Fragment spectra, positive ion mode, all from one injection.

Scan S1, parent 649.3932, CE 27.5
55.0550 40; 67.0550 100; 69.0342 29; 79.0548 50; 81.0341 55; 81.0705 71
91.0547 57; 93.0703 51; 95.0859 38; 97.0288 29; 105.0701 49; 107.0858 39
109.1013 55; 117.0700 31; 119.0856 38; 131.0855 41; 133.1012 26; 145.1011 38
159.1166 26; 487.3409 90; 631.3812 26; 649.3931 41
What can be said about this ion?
Neutral losses: C6H10O5 to 487.3409. Low-mass fragments fit 159.1166 C12H15+, 145.1011 C11H13+, 133.1012 C10H13+, 131.0855 C10H11+, 119.0856 C9H11+, 117.0700 C9H9+, 109.1013 C8H13+, 107.0858 C8H11+, 105.0701 C8H9+, 97.0288 C5H5O2+, 95.0859 C7H11+, 93.0703 C7H9+, 91.0547 C7H7+.

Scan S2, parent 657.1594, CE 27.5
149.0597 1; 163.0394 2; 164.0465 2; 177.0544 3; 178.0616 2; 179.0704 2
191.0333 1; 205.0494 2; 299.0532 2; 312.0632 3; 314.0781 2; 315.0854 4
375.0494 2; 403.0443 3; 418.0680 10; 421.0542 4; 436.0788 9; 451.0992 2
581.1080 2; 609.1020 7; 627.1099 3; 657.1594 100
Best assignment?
Unassigned.

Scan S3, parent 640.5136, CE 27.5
55.0550 22 "C4H7+"; 57.0707 12 "C4H9+"; 67.0549 18 "C5H7+"; 69.0706 8 "C5H9+"; 79.0548 16 "C6H7+"; 81.0705 16 "C6H9+"
83.0861 16 "C6H11+"; 91.0546 9 "C7H7+"; 93.0705 8 "C7H9+"; 95.0860 10 "C7H11+"; 97.1016 30 "C7H13+"; 105.0701 8 "C8H9+"
107.0858 28 "C8H11+"; 109.1012 9 "C8H13+"; 125.0961 28 "C8H13O+"; 189.1119 18 "C9H17O4+"; 227.1274 100 "C12H19O4+"; 275.2003 25 "C18H27O2+"
313.2729 35 "C19H37O3+"; 349.2365 20 "C21H33O4+"; 483.3668 10 "C28H51O6+"; 587.4658 19 "C37H63O5+"
What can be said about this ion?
Tentative composition C37H70NO7+.

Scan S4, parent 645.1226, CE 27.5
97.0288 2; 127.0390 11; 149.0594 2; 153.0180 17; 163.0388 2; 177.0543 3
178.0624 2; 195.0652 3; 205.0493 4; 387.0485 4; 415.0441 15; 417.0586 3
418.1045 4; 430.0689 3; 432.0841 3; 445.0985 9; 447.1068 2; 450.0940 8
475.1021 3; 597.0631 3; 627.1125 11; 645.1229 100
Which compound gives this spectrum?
Ranked ion formulas (unconfirmed): C33H25O14+, score 0.87; C31H26NaO14+, score 0.08. Under C33H25O14+: main product ions: 627.1125 C33H23O13+, 475.1021 C26H19O9+, 447.1068 C25H19O8+, 205.0493 C11H9O4+, 195.0652 C10H11O4+, 177.0543 C10H9O3+, 163.0388 C9H7O3+, 153.0180 C7H5O4+, 149.0594 C9H9O2+, 127.0390 C6H7O3+, 97.0288 C5H5O2+. Neutral losses: H2O to 627.1125.

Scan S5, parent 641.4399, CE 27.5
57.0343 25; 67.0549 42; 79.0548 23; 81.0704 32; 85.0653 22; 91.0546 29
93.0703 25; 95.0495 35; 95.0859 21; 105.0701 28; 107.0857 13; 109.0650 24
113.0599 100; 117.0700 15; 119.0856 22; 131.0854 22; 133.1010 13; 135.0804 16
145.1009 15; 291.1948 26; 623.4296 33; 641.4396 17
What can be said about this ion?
Neutral losses: H2O to 623.4296. Low-mass fragments fit 145.1009 C11H13+, 135.0804 C9H11O+, 133.1010 C10H13+, 131.0854 C10H11+, 119.0856 C9H11+, 117.0700 C9H9+, 113.0599 C6H9O2+, 109.0650 C7H9O+, 107.0857 C8H11+, 105.0701 C8H9+, 95.0859 C7H11+, 95.0495 C6H7O+, 93.0703 C7H9+, 91.0546 C7H7+, 85.0653 C5H9O+, 81.0704 C6H9+, 79.0548 C6H7+.

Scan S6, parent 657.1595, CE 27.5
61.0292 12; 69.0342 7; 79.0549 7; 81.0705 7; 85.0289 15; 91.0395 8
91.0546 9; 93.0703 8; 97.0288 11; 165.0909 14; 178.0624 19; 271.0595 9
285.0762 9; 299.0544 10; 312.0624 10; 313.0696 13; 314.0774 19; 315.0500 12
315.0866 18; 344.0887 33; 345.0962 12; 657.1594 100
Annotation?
Ranked ion formulas (unconfirmed): C35H29O13+, score 0.54. Top candidate: [M+H]+ of C35H28O13. Under C35H29O13+: main product ions: 345.0962 C18H17O7+, 315.0866 C17H15O6+, 315.0500 C16H11O7+, 313.0696 C17H13O6+, 299.0544 C16H11O6+, 285.0762 C16H13O5+, 271.0595 C15H11O5+, 165.0909 C10H13O2+, 97.0288 C5H5O2+, 93.0703 C7H9+, 91.0546 C7H7+, 91.0395 C3H7O3+, 85.0289 C4H5O2+, 81.0705 C6H9+, 79.0549 C6H7+, 69.0342 C4H5O+, 61.0292 C2H5O2+.

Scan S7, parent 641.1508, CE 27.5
89.0390 5 "C7H5+"; 117.0337 16 "C8H5O+"; 137.0234 4 "C7H5O3+"; 145.0283 41 "C9H5O2+"; 149.0595 5 "C9H9O2+"; 153.0179 5 "C7H5O4+"
177.0545 64 "C10H9O3+"; 229.0495 6 "C13H9O4+"; 257.0448 3; 271.0604 4; 303.0496 100 "C15H11O7+"; 315.0494 6 "C16H11O7+"
316.0527 6; 317.0553 7; 330.0732 3; 345.0964 14 "C18H17O7+"; 346.1000 14 "C25H14O2+•"; 347.1024 18
What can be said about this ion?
Tentatively Quercetin-3-O-(6"-feruloyl)-.beta.-galactopyranoside, COc1cc(C=CC(=O)OCC2OC(Oc3c(-c4ccc(O)c(O)c4)oc4cc(O)cc(O)c4c3=O)C(O)C(O)C2O)ccc1O or a related isomer (C31H28O15, [M+H]+). Likely class: Flavonoids. (p = 0.52).
Ranked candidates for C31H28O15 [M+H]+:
Quercetin-3-O-(6"-feruloyl)-.beta.-galactopyranoside, COc1cc(C=CC(=O)OCC2OC(Oc3c(-c4ccc(O)c(O)c4)oc4cc(O)cc(O)c4c3=O)C(O)C(O)C2O)ccc1O (15%)
not listed (85%)

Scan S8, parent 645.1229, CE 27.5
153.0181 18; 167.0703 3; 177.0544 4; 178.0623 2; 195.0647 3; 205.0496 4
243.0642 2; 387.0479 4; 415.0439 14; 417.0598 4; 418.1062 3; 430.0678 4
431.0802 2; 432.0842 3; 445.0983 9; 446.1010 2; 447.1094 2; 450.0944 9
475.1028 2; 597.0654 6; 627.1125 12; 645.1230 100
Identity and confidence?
Neutral losses: H2O to 627.1125. Low-mass fragments fit 167.0703 C9H11O3+.

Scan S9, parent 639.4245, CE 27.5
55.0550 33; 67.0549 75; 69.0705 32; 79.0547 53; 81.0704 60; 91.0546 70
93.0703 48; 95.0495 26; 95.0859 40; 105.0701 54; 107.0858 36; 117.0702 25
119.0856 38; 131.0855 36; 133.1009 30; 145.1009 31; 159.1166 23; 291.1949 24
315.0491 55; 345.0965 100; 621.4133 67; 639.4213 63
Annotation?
Neutral losses: H2O to 621.4133. Low-mass fragments fit 159.1166 C12H15+, 145.1009 C11H13+, 133.1009 C10H13+, 131.0855 C10H11+, 119.0856 C9H11+, 117.0702 C9H9+, 107.0858 C8H11+, 105.0701 C8H9+, 95.0859 C7H11+, 95.0495 C6H7O+, 93.0703 C7H9+, 91.0546 C7H7+, 81.0704 C6H9+, 79.0547 C6H7+.

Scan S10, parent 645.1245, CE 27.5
178.0622 5; 255.0287 8; 273.0391 14 "C14H9O6+"; 287.0547 7 "C15H11O6+"; 315.0494 38 "C16H11O7+"; 330.0729 19 "C17H14O7+•"
345.0964 100 "C18H17O7+"; 645.1227 4 "C33H25O14+ (precursor)"
Annotation?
Tentative composition C33H25O14+. (p = 0.68).

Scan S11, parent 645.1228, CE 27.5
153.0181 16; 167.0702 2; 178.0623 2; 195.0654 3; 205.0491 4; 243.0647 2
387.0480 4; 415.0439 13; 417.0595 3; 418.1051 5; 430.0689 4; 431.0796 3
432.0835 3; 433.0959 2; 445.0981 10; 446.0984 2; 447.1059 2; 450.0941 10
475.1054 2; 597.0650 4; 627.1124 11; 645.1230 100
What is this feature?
Ranked ion formulas (unconfirmed): C19H30N2NaO21+, score 0.08. Neutral losses: H2O to 627.1124.

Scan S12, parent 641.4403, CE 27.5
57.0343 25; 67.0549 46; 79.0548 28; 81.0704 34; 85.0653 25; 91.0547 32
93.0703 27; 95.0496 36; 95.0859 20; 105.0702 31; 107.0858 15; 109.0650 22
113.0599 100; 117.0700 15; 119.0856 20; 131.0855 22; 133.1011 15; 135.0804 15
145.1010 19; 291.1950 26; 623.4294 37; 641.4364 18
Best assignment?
Neutral losses: H2O to 623.4294. Low-mass fragments fit 145.1010 C11H13+, 135.0804 C9H11O+, 133.1011 C10H13+, 131.0855 C10H11+, 119.0856 C9H11+, 117.0700 C9H9+, 113.0599 C6H9O2+, 109.0650 C7H9O+, 107.0858 C8H11+, 105.0702 C8H9+, 95.0859 C7H11+, 95.0496 C6H7O+, 93.0703 C7H9+, 91.0547 C7H7+, 85.0653 C5H9O+, 81.0704 C6H9+, 79.0548 C6H7+.

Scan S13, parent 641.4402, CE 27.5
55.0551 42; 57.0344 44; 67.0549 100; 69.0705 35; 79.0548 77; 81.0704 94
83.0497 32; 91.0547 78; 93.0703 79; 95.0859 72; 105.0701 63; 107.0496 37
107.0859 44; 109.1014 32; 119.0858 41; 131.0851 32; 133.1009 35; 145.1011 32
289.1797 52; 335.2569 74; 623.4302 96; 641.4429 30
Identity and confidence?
Neutral losses: H2O to 623.4302. Low-mass fragments fit 145.1011 C11H13+, 133.1009 C10H13+, 131.0851 C10H11+, 119.0858 C9H11+, 109.1014 C8H13+, 107.0859 C8H11+, 107.0496 C7H7O+, 105.0701 C8H9+, 95.0859 C7H11+, 93.0703 C7H9+, 91.0547 C7H7+, 81.0704 C6H9+.

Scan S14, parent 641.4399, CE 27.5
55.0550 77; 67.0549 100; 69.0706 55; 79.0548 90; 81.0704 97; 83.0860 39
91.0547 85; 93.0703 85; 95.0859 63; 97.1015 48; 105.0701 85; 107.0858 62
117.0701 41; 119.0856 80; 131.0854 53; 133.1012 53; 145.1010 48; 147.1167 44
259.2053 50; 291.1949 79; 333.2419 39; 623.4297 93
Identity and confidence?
Neutral losses: H2O to 623.4297. Low-mass fragments fit 147.1167 C11H15+, 145.1010 C11H13+, 133.1012 C10H13+, 131.0854 C10H11+, 119.0856 C9H11+, 117.0701 C9H9+, 107.0858 C8H11+, 105.0701 C8H9+, 97.1015 C7H13+, 95.0859 C7H11+, 93.0703 C7H9+, 91.0547 C7H7+, 83.0860 C6H11+, 81.0704 C6H9+.

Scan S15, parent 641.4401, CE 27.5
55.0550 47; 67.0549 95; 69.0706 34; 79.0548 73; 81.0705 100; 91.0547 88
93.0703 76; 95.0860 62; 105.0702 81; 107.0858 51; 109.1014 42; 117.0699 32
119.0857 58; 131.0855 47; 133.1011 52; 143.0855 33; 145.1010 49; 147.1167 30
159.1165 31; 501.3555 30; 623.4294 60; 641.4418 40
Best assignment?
Neutral losses: H2O to 623.4294. Low-mass fragments fit 159.1165 C12H15+, 147.1167 C11H15+, 145.1010 C11H13+, 143.0855 C11H11+, 133.1011 C10H13+, 131.0855 C10H11+, 119.0857 C9H11+, 117.0699 C9H9+, 109.1014 C8H13+, 107.0858 C8H11+, 105.0702 C8H9+, 95.0860 C7H11+, 93.0703 C7H9+, 91.0547 C7H7+.

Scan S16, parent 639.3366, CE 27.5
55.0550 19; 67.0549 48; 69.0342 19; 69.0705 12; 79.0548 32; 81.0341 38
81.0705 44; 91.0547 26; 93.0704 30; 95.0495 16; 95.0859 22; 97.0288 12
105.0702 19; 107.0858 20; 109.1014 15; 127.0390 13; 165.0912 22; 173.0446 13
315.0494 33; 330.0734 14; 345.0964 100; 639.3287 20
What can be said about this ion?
Low-mass fragments fit 173.0446 C7H9O5+, 165.0912 C10H13O2+, 127.0390 C6H7O3+, 109.1014 C8H13+, 107.0858 C8H11+, 105.0702 C8H9+, 97.0288 C5H5O2+, 95.0859 C7H11+, 95.0495 C6H7O+, 93.0704 C7H9+, 91.0547 C7H7+.

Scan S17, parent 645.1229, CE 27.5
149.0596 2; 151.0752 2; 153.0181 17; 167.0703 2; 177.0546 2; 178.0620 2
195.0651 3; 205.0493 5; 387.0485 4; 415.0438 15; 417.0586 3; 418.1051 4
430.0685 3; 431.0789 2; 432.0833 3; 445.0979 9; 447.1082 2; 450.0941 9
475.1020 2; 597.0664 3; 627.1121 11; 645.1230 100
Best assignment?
Ranked ion formulas (unconfirmed): C33H25O14+, score 0.84; C25H29N2O16S+, score 0.08. Under C33H25O14+: fragments: 627.1121 C33H23O13+, 597.0664 C31H17O13+, 475.1020 C26H19O9+, 447.1082 C25H19O8+, 205.0493 C11H9O4+, 195.0651 C10H11O4+, 177.0546 C10H9O3+, 167.0703 C9H11O3+, 153.0181 C7H5O4+, 151.0752 C9H11O2+, 149.0596 C9H9O2+. Neutral losses: H2O to 627.1121.

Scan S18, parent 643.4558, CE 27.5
55.0550 18 "C4H7+"; 57.0343 25 "C3H5O+"; 67.0549 72 "C5H7+"; 69.0706 15 "C5H9+"; 79.0548 47 "C6H7+"; 81.0705 52 "C6H9+"
91.0547 37 "C7H7+"; 93.0703 43 "C7H9+"; 95.0496 53 "C6H7O+"; 95.0859 31 "C7H11+"; 105.0701 28 "C8H9+"; 107.0857 25 "C8H11+"
109.0650 69 "C7H9O+"; 113.0599 33 "C6H9O2+"; 119.0857 18 "C9H11+"; 131.0855 19 "C10H11+"; 135.0803 51 "C9H11O+"; 217.1587 14 "C15H21O+"
273.1846 41 "C18H25O2+"; 291.1950 100 "C18H27O3+"; 335.2576 60 "C21H35O3+"; 625.4461 27 "C39H61O6+"
Annotation?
Tentative composition C39H63O7+. (p = 0.89).

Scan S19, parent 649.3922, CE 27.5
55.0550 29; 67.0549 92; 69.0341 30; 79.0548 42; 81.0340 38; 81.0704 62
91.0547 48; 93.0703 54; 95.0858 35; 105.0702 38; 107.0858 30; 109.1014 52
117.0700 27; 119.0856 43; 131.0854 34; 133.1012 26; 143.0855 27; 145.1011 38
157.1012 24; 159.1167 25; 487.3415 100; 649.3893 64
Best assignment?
Neutral losses: C6H10O5 to 487.3415. Low-mass fragments fit 159.1167 C12H15+, 157.1012 C12H13+, 145.1011 C11H13+, 143.0855 C11H11+, 133.1012 C10H13+, 131.0854 C10H11+, 119.0856 C9H11+, 117.0700 C9H9+, 109.1014 C8H13+, 107.0858 C8H11+, 105.0702 C8H9+, 95.0858 C7H11+, 93.0703 C7H9+, 91.0547 C7H7+, 81.0704 C6H9+, 81.0340 C5H5O+.

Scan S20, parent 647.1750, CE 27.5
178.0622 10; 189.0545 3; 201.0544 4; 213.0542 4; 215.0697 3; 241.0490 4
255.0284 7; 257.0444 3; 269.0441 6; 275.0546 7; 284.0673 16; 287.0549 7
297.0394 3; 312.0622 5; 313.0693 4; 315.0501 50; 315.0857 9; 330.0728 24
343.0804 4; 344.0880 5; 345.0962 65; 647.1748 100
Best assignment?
Ranked ion formulas (unconfirmed): C34H31O13+, score 0.82. Top candidate: [M+H]+ of C34H30O13. Under C34H31O13+: fragment formulas: 345.0962 C18H17O7+, 343.0804 C18H15O7+, 315.0857 C17H15O6+, 315.0501 C16H11O7+, 297.0394 C16H9O6+, 287.0549 C15H11O6+, 275.0546 C14H11O6+, 269.0441 C15H9O5+, 257.0444 C14H9O5+, 241.0490 C14H9O4+, 215.0697 C13H11O3+, 213.0542 C13H9O3+, 201.0544 C12H9O3+, 189.0545 C11H9O3+.

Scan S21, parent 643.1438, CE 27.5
67.0549 3 "C5H7+"; 68.9979 4 "C3HO2+"; 153.0179 4 "C7H5O4+"; 163.0388 3 "C9H7O3+"; 177.0545 3 "C10H9O3+"; 178.0623 6 "C10H10O3+•"
243.0648 3 "C14H11O4+"; 246.0516 3 "C13H10O5+•"; 253.0489 3 "C15H9O4+"; 271.0599 10 "C15H11O5+"; 274.0464 4 "C14H10O6+•"; 283.0605 5 "C16H11O5+"
285.0749 10 "C16H13O5+"; 299.0546 7 "C16H11O6+"; 301.0711 3 "C16H13O6+"; 313.0343 4 "C16H9O7+"; 316.0576 5 "C16H12O7+•"; 329.0659 7 "C17H13O7+"
331.0805 18 "C17H15O7+"; 345.0964 4 "C18H17O7+"; 359.0753 3 "C18H15O8+"; 643.1436 100 "C34H27O13+ (precursor)"
Identity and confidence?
Tentative composition C34H27O13+. (p = 0.59).

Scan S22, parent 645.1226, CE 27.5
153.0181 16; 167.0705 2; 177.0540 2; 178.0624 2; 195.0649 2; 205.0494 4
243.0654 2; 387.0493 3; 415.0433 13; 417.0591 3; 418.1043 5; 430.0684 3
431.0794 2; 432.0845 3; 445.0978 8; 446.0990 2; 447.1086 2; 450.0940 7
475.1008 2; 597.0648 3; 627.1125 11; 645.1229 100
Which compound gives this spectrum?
Ranked ion formulas (unconfirmed): C33H25O14+, score 0.87. Under C33H25O14+: fragment formulas: 627.1125 C33H23O13+, 597.0648 C31H17O13+, 475.1008 C26H19O9+, 447.1086 C25H19O8+, 417.0591 C23H13O8+, 243.0654 C14H11O4+, 205.0494 C11H9O4+, 195.0649 C10H11O4+, 177.0540 C10H9O3+, 167.0705 C9H11O3+, 153.0181 C7H5O4+. Neutral losses: H2O to 627.1125.
